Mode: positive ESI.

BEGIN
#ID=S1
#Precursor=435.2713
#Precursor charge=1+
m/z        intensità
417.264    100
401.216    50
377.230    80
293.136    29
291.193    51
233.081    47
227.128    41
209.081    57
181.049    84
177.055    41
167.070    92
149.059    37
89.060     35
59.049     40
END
Small ions: 167.070 C9H11O3+, 89.060 C4H9O2+, 59.049 C3H7O+. Commonly read as 89.060 (polyethylene glycol unit), though other structures fit. Retention time: 4.7 min.

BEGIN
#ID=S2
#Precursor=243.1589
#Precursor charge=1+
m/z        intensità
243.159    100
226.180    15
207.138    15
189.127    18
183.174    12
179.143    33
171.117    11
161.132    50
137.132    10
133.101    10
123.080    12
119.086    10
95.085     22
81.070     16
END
Ion C13H23O4+, likely [M+H]+ of C13H22O4; structure open. Retention time: 4.7 min.
Peak assignments: m/z 243.159 C13H23O4+ precursor | m/z 207.138 C13H19O2+ (2 H2O lost) | m/z 189.127 C13H17O+ (3 H2O lost) | m/z 179.143 C12H19O+ (CH2O2 + H2O lost) | m/z 171.117 C13H15+ (H8O4 lost) | m/z 161.132 C12H17+ (CH6O4 lost) | m/z 137.132 C10H17+ | m/z 133.101 C10H13+ | m/z 123.080 C8H11O+ | m/z 119.086 C9H11+ | m/z 95.085 C7H11+ | m/z 81.070 C6H9+

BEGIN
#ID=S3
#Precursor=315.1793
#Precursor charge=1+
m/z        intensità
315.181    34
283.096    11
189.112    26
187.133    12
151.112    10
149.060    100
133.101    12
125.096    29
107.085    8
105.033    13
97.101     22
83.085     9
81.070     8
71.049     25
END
Tentative composition C16H27O6+. This scan alone may not settle the call. Retention time: 4.7 min.
Peak assignments: m/z 315.181 C16H27O6+ precursor | m/z 189.112 C9H17O4+ | m/z 187.133 C10H19O3+ | m/z 151.112 C10H15O+ | m/z 149.060 C9H9O2+ | m/z 133.101 C10H13+ | m/z 125.096 C8H13O+ | m/z 107.085 C8H11+ | m/z 105.033 C7H5O+ | m/z 97.101 C7H13+ | m/z 83.085 C6H11+ | m/z 81.070 C6H9+ | m/z 71.049 C4H7O+

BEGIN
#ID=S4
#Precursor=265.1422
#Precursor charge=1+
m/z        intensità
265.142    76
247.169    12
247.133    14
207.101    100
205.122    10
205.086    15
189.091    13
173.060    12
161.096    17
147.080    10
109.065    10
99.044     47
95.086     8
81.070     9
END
Precursor loses H2O to 247.133. Small ions: 147.080 C10H11O+, 109.065 C7H9O+, 99.044 C5H7O2+, 95.086 C7H11+, 81.070 C6H9+. Tentative formulas, best first: C10H22ClN4O2+ (80% of fragment height). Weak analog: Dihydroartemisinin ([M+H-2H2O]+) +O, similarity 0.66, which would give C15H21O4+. Retention time: 4.7 min.

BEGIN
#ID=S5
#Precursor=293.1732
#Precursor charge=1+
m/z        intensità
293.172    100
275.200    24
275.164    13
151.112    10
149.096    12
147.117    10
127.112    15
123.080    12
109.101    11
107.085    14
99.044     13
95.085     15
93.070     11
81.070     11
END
Tentative composition C15H26NaO4+. May be an in-source fragment. Retention time: 4.7 min.
Peak assignments: m/z 293.172 C15H26NaO4+ precursor | m/z 151.112 C10H15O+ | m/z 149.096 C10H13O+ | m/z 147.117 C11H15+ | m/z 127.112 C8H15O+ | m/z 123.080 C8H11O+ | m/z 109.101 C8H13+ | m/z 107.085 C8H11+ | m/z 99.044 C5H7O2+ | m/z 95.085 C7H11+ | m/z 93.070 C7H9+ | m/z 81.070 C6H9+

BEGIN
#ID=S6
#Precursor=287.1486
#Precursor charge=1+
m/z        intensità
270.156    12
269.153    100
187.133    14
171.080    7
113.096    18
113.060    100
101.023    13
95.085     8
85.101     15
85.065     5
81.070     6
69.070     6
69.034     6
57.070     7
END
Tentative composition C14H23O6+. Retention time: 4.7 min.
Candidates for C14H22O6 [M+H]+, with the chance of each: C=C(C)C(=O)OCCOCCOCCOC(=O)C(=C)C, p=44% | something else, p=56%
Peak assignments: m/z 187.133 C10H19O3+ | m/z 171.080 C12H11O+ | m/z 113.096 C7H13O+ | m/z 113.060 C6H9O2+ | m/z 101.023 C4H5O3+ | m/z 95.085 C7H11+ | m/z 85.101 C6H13+ | m/z 85.065 C5H9O+ | m/z 81.070 C6H9+ | m/z 69.070 C5H9+ | m/z 69.034 C4H5O+ | m/z 57.070 C4H9+

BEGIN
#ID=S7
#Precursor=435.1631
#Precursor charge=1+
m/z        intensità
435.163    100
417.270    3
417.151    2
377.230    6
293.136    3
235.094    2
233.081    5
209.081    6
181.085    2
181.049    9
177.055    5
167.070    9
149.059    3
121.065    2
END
Small ions: 167.070 C9H11O3+, 121.065 C8H9O+. Retention time: 4.7 min.

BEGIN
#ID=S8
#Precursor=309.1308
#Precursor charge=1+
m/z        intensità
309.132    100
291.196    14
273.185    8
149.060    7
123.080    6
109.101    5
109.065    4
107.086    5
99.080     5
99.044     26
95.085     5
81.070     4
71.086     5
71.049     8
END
Tentatively C=C(C)C(=O)OCCOCCOCCOC(=O)C(=C)C (C14H22O6, [M+Na]+). This ion alone may not settle the call. Retention time: 4.7 min.
Peak assignments: m/z 309.132 C14H22NaO6+ precursor | m/z 149.060 C9H9O2+ | m/z 123.080 C8H11O+ | m/z 109.101 C8H13+ | m/z 109.065 C7H9O+ | m/z 107.086 C8H11+ | m/z 99.080 C6H11O+ | m/z 99.044 C5H7O2+ | m/z 95.085 C7H11+ | m/z 81.070 C6H9+ | m/z 71.086 C5H11+ | m/z 71.049 C4H7O+

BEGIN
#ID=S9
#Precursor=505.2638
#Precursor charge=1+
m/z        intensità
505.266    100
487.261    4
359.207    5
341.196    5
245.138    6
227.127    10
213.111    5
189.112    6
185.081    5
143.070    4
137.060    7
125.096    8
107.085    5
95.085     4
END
Ion C24H41O11+, likely [M+H]+ of C24H40O11; structure open. This scan alone may not settle the call. Retention time: 4.7 min.
Peak assignments: m/z 505.266 C24H41O11+ precursor | m/z 359.207 C18H31O7+ | m/z 341.196 C18H29O6+ | m/z 245.138 C12H21O5+ | m/z 227.127 C12H19O4+ | m/z 213.111 C11H17O4+ | m/z 189.112 C9H17O4+ | m/z 185.081 C9H13O4+ | m/z 143.070 C7H11O3+ | m/z 137.060 C8H9O2+ | m/z 125.096 C8H13O+ | m/z 107.085 C8H11+ | m/z 95.085 C7H11+

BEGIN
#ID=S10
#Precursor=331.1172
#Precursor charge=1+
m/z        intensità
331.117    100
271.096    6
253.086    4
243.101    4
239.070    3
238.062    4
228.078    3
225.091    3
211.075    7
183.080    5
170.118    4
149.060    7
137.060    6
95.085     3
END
Ion C18H19O6+, likely [M+H]+ of C18H18O6; structure open. Retention time: 4.7 min.
Peak assignments: m/z 331.117 C18H19O6+ precursor | m/z 271.096 C16H15O4+ (C2H4O2 lost) | m/z 253.086 C16H13O3+ (C2H6O3 lost) | m/z 243.101 C15H15O3+ (C3H4O3 lost) | m/z 239.070 C15H11O3+ (C3H8O3 lost) | m/z 238.062 C15H10O3+• | m/z 228.078 C14H12O3+• | m/z 225.091 C15H13O2+ | m/z 211.075 C14H11O2+ | m/z 183.080 C13H11O+ | m/z 149.060 C9H9O2+ | m/z 137.060 C8H9O2+ | m/z 95.085 C7H11+

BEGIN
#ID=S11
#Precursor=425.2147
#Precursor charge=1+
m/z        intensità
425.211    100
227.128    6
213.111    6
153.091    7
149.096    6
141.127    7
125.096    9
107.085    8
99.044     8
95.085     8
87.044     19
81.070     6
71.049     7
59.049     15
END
Small ions: 153.091 C9H13O2+, 149.096 C10H13O+, 141.127 C9H17O+, 125.096 C8H13O+, 107.085 C8H11+, 99.044 C5H7O2+, 95.085 C7H11+, 87.044 C4H7O2+, 81.070 C6H9+, 71.049 C4H7O+, 59.049 C3H7O+. Tentative formulas, best first: C20H34NaO8+ (100% of fragment height). Retention time: 4.7 min.

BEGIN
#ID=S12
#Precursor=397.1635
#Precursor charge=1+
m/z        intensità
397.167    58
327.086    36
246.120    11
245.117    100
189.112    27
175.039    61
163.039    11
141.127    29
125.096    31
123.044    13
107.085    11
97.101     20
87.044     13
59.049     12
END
Tentative formulas, best first: C23H25O6+ (96% of fragment height). Assuming C23H25O6+: peaks explained: 327.086 C18H15O6+, 245.117 C15H17O3+, 189.112 C9H17O4+, 175.039 C10H7O3+, 163.039 C9H7O3+, 141.127 C9H17O+, 125.096 C8H13O+, 123.044 C7H7O2+, 107.085 C8H11+, 97.101 C7H13+, 87.044 C4H7O2+, 59.049 C3H7O+. Retention time: 4.7 min.

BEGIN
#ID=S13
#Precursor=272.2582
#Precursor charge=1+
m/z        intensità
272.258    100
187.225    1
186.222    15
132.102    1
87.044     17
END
Likely 3-carboxypropyl-decyl-dimethylazanium, CCCCCCCCCC[N+](C)(C)CCCC(=O)O or a close isomer (C16H34NO2, [M]+). Retention time: 4.8 min.
Candidates for C16H34NO2 [M]+, with the chance of each: 3-carboxypropyl-decyl-dimethylazanium, CCCCCCCCCC[N+](C)(C)CCCC(=O)O, p=76% | something else, p=24%
Peak assignments: m/z 272.258 C16H34NO2+ precursor | m/z 186.222 C12H28N+ (C4H6O2 lost) | m/z 132.102 C6H14NO2+ | m/z 87.044 C4H7O2+

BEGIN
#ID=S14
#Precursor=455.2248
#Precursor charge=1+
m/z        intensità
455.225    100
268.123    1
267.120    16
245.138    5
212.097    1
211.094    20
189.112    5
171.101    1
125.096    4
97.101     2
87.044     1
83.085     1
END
Tentative composition C21H36NaO9+. Retention time: 4.8 min.
Peak assignments: m/z 455.225 C21H36NaO9+ precursor | m/z 267.120 C12H20NaO5+ | m/z 245.138 C12H21O5+ | m/z 211.094 C9H16NaO4+ | m/z 189.112 C9H17O4+ | m/z 171.101 C9H15O3+ | m/z 125.096 C8H13O+ | m/z 97.101 C7H13+ | m/z 87.044 C4H7O2+ | m/z 83.085 C6H11+

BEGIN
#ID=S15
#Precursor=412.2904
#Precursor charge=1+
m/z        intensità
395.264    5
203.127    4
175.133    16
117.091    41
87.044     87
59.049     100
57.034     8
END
Tentative composition C19H42NO8+. Retention time: 4.8 min.
Candidates for C19H38O8 [M+NH4]+, with the chance of each: CC(COC(C)COC(C)COC(C)COC(C)COC(C)CO)OC=O (in silico), p=10% | CC(O)COC(C)COC(C)COC(C)COC(C)COC(C)COC=O (in silico), p=6% | something else, p=84%
Peak assignments: m/z 395.264 C19H39O8+ (NH3 lost) | m/z 203.127 C10H19O4+ | m/z 175.133 C9H19O3+ | m/z 117.091 C6H13O2+ | m/z 87.044 C4H7O2+ | m/z 59.049 C3H7O+ | m/z 57.034 C3H5O+

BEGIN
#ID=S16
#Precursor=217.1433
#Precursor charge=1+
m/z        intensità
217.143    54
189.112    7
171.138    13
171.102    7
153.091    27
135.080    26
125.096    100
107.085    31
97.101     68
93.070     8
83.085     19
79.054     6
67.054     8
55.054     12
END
Tentatively azelaic acid monoethyl ester, CCOC(=O)CCCCCCCC(=O)O (C11H20O4, [M+H]+). Retention time: 4.8 min.
Candidates for C11H20O4 [M+H]+, with the chance of each: azelaic acid monoethyl ester, CCOC(=O)CCCCCCCC(=O)O, p=54% | Undecanedioic acid, O=C(O)CCCCCCCCCC(=O)O, p=3% | something else, p=43%
Peak assignments: m/z 217.143 C11H21O4+ precursor | m/z 189.112 C9H17O4+ (C2H4 lost) | m/z 171.138 C10H19O2+ (CH2O2 lost) | m/z 171.102 C9H15O3+ (C2H6O lost) | m/z 153.091 C9H13O2+ (C2H8O2 lost) | m/z 135.080 C9H11O+ (C2H10O3 lost) | m/z 125.096 C8H13O+ (C3H8O3 lost) | m/z 107.085 C8H11+ | m/z 97.101 C7H13+ | m/z 93.070 C7H9+ | m/z 83.085 C6H11+ | m/z 79.054 C6H7+ | m/z 67.054 C5H7+ | m/z 55.054 C4H7+

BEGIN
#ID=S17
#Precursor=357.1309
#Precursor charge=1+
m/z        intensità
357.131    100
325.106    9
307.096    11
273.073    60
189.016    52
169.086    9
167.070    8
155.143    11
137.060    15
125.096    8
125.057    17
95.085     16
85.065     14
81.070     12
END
Tentative composition C18H22NaO6+. Retention time: 4.8 min.
Peak assignments: m/z 357.131 C18H22NaO6+ precursor | m/z 273.073 C13H14NaO5+ (C5H8O lost) | m/z 189.016 C8H6NaO4+ | m/z 169.086 C9H13O3+ | m/z 167.070 C9H11O3+ | m/z 155.143 C10H19O+ | m/z 137.060 C8H9O2+ | m/z 125.096 C8H13O+ | m/z 125.057 C5H10NaO2+ | m/z 95.085 C7H11+ | m/z 85.065 C5H9O+ | m/z 81.070 C6H9+

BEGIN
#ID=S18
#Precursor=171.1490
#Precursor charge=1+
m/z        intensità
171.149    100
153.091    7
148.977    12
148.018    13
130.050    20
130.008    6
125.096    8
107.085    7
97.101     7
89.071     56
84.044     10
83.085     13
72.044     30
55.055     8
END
Ion C9H19N2O+, likely [M+H]+ of C9H18N2O; structure open. Retention time: 4.8 min.
Candidates for C9H18N2O [M+H]+, with the chance of each: 3-Cyclohexyl-1,1-dimethylurea, CN(C)C(=O)NC1CCCCC1, p=14% | something else, p=86%
Peak assignments: m/z 171.149 C9H19N2O+ precursor | m/z 125.096 C8H13O+ (CH6N2 lost) | m/z 107.085 C8H11+ (CH8N2O lost) | m/z 97.101 C7H13+ (C2H6N2O lost) | m/z 89.071 C3H9N2O+ (C6H10 lost) | m/z 84.044 C4H6NO+ (C5H13N lost) | m/z 83.085 C6H11+ (C3H8N2O lost) | m/z 72.044 C3H6NO+ (C6H13N lost) | m/z 55.055 C4H7+

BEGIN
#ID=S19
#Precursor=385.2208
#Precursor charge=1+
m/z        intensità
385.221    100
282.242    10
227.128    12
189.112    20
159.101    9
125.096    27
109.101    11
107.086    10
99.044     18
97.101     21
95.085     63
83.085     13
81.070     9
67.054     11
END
Tentative composition C20H33O7+. This ion alone may not settle the call. Retention time: 4.8 min.
Peak assignments: m/z 385.221 C20H33O7+ precursor | m/z 227.128 C12H19O4+ | m/z 189.112 C9H17O4+ | m/z 159.101 C8H15O3+ | m/z 125.096 C8H13O+ | m/z 109.101 C8H13+ | m/z 107.086 C8H11+ | m/z 99.044 C5H7O2+ | m/z 97.101 C7H13+ | m/z 95.085 C7H11+ | m/z 83.085 C6H11+ | m/z 81.070 C6H9+ | m/z 67.054 C5H7+

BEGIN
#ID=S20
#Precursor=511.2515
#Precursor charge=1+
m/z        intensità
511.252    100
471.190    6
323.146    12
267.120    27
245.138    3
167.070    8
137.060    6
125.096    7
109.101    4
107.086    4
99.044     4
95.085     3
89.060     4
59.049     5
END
Tentative composition C24H40NaO10+. Retention time: 4.8 min.
Peak assignments: m/z 511.252 C24H40NaO10+ precursor | m/z 323.146 C15H24NaO6+ | m/z 267.120 C12H20NaO5+ | m/z 245.138 C12H21O5+ | m/z 167.070 C9H11O3+ | m/z 137.060 C8H9O2+ | m/z 125.096 C8H13O+ | m/z 109.101 C8H13+ | m/z 107.086 C8H11+ | m/z 99.044 C5H7O2+ | m/z 95.085 C7H11+ | m/z 89.060 C4H9O2+ | m/z 59.049 C3H7O+

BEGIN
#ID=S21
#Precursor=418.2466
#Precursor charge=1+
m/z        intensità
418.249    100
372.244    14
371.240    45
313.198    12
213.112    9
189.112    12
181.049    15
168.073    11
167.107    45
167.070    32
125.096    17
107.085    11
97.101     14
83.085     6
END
Small ions: 167.107 C10H15O2+, 125.096 C8H13O+, 107.085 C8H11+, 97.101 C7H13+, 83.085 C6H11+. Retention time: 4.8 min.

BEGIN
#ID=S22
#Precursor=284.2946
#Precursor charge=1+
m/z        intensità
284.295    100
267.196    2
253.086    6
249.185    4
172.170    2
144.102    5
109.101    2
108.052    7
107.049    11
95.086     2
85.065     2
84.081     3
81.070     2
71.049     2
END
Tentative composition C18H38NO+. Retention time: 4.8 min.

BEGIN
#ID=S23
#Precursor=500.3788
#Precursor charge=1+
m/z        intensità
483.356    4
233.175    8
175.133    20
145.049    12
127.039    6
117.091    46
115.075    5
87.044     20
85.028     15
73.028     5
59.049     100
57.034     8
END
Tentatively PPG (8), CC(O)COC(C)COC(C)COC(C)COC(C)COC(C)COC(C)COC(C)CO (C24H50O9, [M+NH4]+). Likely class: Organooxygen compounds. Retention time: 4.8 min.
Candidates for C24H50O9 [M+NH4]+, with the chance of each: PPG (8), CC(O)COC(C)COC(C)COC(C)COC(C)COC(C)COC(C)COC(C)CO, p=69% | CC(O)COC(C)COC(C)COC(C)COCC(C)OCC(C)OCC(C)OCC(C)O, p=6% | something else, p=25%
Peak assignments: m/z 233.175 C12H25O4+ | m/z 175.133 C9H19O3+ | m/z 145.049 C6H9O4+ | m/z 127.039 C6H7O3+ | m/z 117.091 C6H13O2+ | m/z 115.075 C6H11O2+ | m/z 87.044 C4H7O2+ | m/z 85.028 C4H5O2+ | m/z 73.028 C3H5O2+ | m/z 59.049 C3H7O+ | m/z 57.034 C3H5O+

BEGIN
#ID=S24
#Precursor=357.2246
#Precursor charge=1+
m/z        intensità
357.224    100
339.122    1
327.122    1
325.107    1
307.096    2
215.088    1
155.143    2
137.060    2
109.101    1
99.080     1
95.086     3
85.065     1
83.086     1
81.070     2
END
Tentative composition C17H34NaO6+. This ion alone may not settle the call. Retention time: 4.8 min.
Peak assignments: m/z 357.224 C17H34NaO6+ precursor | m/z 215.088 C8H16NaO5+ | m/z 155.143 C10H19O+ | m/z 137.060 C8H9O2+ | m/z 109.101 C8H13+ | m/z 99.080 C6H11O+ | m/z 95.086 C7H11+ | m/z 85.065 C5H9O+ | m/z 83.086 C6H11+ | m/z 81.070 C6H9+

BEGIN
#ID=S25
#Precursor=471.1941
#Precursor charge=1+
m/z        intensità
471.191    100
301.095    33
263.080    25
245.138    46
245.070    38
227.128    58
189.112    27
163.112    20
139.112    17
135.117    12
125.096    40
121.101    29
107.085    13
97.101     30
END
Small ions: 163.112 C11H15O+, 139.112 C9H15O+, 135.117 C10H15+, 125.096 C8H13O+, 121.101 C9H13+, 107.085 C8H11+, 97.101 C7H13+. Retention time: 4.8 min.

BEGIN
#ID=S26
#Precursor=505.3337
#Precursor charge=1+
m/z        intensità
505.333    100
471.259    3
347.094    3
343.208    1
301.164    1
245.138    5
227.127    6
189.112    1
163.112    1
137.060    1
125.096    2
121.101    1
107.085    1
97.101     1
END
Likely PPG (8), CC(O)COC(C)COC(C)COC(C)COC(C)COC(C)COC(C)COC(C)CO (C24H50O9, [M+Na]+). Likely class: Organooxygen compounds. This ion alone may not settle the call. Retention time: 4.8 min.
Peak assignments: m/z 505.333 C24H50NaO9+ precursor | m/z 343.208 C16H32NaO6+ | m/z 245.138 C12H21O5+ | m/z 227.127 C12H19O4+ | m/z 189.112 C9H17O4+ | m/z 163.112 C11H15O+ | m/z 137.060 C8H9O2+ | m/z 125.096 C8H13O+ | m/z 121.101 C9H13+ | m/z 107.085 C8H11+ | m/z 97.101 C7H13+

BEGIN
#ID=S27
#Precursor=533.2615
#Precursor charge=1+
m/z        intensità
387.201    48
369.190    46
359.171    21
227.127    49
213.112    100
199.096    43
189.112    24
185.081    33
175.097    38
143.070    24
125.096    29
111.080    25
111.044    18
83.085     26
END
Tentative composition C25H41O12+. Retention time: 4.9 min.
Peak assignments: m/z 387.201 C19H31O8+ | m/z 369.190 C19H29O7+ | m/z 227.127 C12H19O4+ | m/z 213.112 C11H17O4+ | m/z 199.096 C10H15O4+ | m/z 189.112 C9H17O4+ | m/z 185.081 C9H13O4+ | m/z 175.097 C8H15O4+ | m/z 143.070 C7H11O3+ | m/z 125.096 C8H13O+ | m/z 111.080 C7H11O+ | m/z 111.044 C6H7O2+ | m/z 83.085 C6H11+

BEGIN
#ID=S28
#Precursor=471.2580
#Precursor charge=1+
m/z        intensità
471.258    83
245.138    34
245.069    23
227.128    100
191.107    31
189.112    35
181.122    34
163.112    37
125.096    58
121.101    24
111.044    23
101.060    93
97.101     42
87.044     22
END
Ion C24H39O9+, likely [M+H]+ of C24H38O9; structure open. Retention time: 4.9 min.
Peak assignments: m/z 471.258 C24H39O9+ precursor | m/z 245.138 C12H21O5+ | m/z 227.128 C12H19O4+ | m/z 191.107 C12H15O2+ | m/z 189.112 C9H17O4+ | m/z 181.122 C11H17O2+ | m/z 163.112 C11H15O+ | m/z 125.096 C8H13O+ | m/z 121.101 C9H13+ | m/z 111.044 C6H7O2+ | m/z 101.060 C5H9O2+ | m/z 97.101 C7H13+ | m/z 87.044 C4H7O2+

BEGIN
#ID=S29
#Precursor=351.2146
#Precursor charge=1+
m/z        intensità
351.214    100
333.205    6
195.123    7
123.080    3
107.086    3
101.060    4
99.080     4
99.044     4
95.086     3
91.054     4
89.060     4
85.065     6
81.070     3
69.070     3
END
Tentative composition C18H32NaO5+. This ion alone may not settle the call. Retention time: 4.9 min.
Peak assignments: m/z 351.214 C18H32NaO5+ precursor | m/z 195.123 C8H19O5+ | m/z 123.080 C8H11O+ | m/z 107.086 C8H11+ | m/z 101.060 C5H9O2+ | m/z 99.080 C6H11O+ | m/z 99.044 C5H7O2+ | m/z 95.086 C7H11+ | m/z 91.054 C7H7+ | m/z 85.065 C5H9O+ | m/z 81.070 C6H9+ | m/z 69.070 C5H9+

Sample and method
Source given for the study: built environment
MS platform: Q Exactive
Study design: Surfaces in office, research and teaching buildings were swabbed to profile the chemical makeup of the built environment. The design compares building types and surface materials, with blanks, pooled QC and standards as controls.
Sample metadata: material: metal surface swab; surface location: building_door_handle; method: C18 positive ESI Q Exactive Plus; extract: 50% ethanol; setting: office building
Project: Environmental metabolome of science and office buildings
Keywords: built environment
